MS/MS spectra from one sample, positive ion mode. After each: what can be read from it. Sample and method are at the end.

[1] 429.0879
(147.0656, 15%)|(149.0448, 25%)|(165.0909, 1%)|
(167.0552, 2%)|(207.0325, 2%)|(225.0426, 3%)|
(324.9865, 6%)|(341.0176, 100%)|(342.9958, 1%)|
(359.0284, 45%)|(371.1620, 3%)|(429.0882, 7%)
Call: Reads as siloxane background ion. (p = 0.95). Retention time: 1063 s.

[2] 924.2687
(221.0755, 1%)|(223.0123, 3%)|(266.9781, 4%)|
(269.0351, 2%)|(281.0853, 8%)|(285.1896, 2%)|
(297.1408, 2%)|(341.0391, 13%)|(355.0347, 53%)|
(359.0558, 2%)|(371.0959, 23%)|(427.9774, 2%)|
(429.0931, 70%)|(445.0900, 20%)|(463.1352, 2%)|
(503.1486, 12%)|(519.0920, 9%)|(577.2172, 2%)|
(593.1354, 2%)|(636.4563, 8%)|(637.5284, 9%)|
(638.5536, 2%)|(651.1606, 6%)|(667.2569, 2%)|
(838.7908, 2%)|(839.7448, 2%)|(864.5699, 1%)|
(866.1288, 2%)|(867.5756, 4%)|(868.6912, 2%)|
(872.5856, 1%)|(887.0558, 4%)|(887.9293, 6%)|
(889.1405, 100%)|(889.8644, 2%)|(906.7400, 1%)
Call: Reads as siloxane background ion. This scan alone may not settle the call. (p = 0.93). Retention time: 1068 s.

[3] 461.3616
(149.0233, 100%) (C8H5O3+)|(167.0339, 1%)|(250.1897, 2%)|
(372.0440, 1%)
Call: Tentative composition C29H49O4+. Likely class: Benzene and substituted derivatives. (p = 0.72). Retention time: 1070 s.

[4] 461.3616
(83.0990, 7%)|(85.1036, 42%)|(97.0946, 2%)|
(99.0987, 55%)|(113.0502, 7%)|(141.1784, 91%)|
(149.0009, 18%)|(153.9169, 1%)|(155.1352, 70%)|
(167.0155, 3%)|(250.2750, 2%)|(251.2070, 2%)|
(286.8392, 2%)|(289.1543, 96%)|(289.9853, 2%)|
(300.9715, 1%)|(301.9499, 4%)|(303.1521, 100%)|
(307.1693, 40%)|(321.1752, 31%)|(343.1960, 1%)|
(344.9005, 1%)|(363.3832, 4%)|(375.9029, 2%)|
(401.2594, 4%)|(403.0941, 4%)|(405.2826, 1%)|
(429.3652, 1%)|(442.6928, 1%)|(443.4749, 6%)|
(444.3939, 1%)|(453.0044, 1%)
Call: The ion is C29H49O4+. This scan alone may not settle the call. Some main peaks are unassigned, so the spectrum may be mixed. Retention time: 1070 s.

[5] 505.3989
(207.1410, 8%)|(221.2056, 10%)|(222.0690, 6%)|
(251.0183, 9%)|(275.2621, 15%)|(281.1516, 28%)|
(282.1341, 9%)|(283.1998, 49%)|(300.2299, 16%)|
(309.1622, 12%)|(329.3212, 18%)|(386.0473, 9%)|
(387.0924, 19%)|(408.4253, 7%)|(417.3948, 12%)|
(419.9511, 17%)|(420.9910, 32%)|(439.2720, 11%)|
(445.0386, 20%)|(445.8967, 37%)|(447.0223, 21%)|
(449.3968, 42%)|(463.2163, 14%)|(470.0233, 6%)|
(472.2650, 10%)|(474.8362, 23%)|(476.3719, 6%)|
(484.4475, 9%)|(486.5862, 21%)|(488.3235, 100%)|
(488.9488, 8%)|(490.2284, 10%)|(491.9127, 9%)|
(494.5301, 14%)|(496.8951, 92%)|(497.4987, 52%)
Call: Tentative composition C30H53N2O4+. This scan alone may not settle the call. Some main peaks are unassigned, so the spectrum may be mixed. Retention time: 1076 s.

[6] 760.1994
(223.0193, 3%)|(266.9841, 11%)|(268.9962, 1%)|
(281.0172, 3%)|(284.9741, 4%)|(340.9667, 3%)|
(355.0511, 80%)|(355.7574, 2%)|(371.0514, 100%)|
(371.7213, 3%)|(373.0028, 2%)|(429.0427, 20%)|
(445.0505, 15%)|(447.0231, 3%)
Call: Reads as siloxane background ion. This scan alone may not settle the call. (p = 0.93). Retention time: 1079 s.

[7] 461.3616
(95.0854, 1%)|(99.1167, 1%)|(123.1169, 1%)|
(149.0232, 100%) (C8H5O3+)|(167.0333, 3%)|(445.9291, 1%)
Call: Tentatively 1-O-decyl 2-O-(9-methyldecyl) benzene-1,2-dicarboxylate, CCCCCCCCCCOC(=O)c1ccccc1C(=O)OCCCCCCCCC(C)C or a related isomer (C29H48O4, [M+H]+). Likely class: Benzene and substituted derivatives. (p = 0.52). Retention time: 1080 s.
Possible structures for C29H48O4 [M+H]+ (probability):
1-O-decyl 2-O-undecyl benzene-1,2-dicarboxylate, CCCCCCCCCCCOC(=O)c1ccccc1C(=O)OCCCCCCCCCC 25%
CCCCCCCCCCCCCCOC(=O)c1ccccc1C(=O)OC(C(C)C)C(C)C 4%
2-O-heptan-2-yl 1-O-tetradecyl benzene-1,2-dicarboxylate, CCCCCCCCCCCCCCOC(=O)c1ccccc1C(=O)OC(C)CCCCC 3%
1-O-decyl 2-O-(9-methyldecyl) benzene-1,2-dicarboxylate, CCCCCCCCCCOC(=O)c1ccccc1C(=O)OCCCCCCCCC(C)C 3%
not listed 65%

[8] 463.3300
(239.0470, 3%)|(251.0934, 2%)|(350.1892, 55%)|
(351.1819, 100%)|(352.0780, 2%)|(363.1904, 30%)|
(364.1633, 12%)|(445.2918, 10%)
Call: The ion is C30H43N2O2+. This scan alone may not settle the call. Retention time: 1084 s.

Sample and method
Instrument: LTQ Velos ETD
Study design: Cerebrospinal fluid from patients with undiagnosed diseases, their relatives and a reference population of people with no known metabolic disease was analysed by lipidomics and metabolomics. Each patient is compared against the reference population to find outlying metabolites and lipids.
Method: LC-MS/MS lipidomics, positive mode
Run type: pooled QC
Title: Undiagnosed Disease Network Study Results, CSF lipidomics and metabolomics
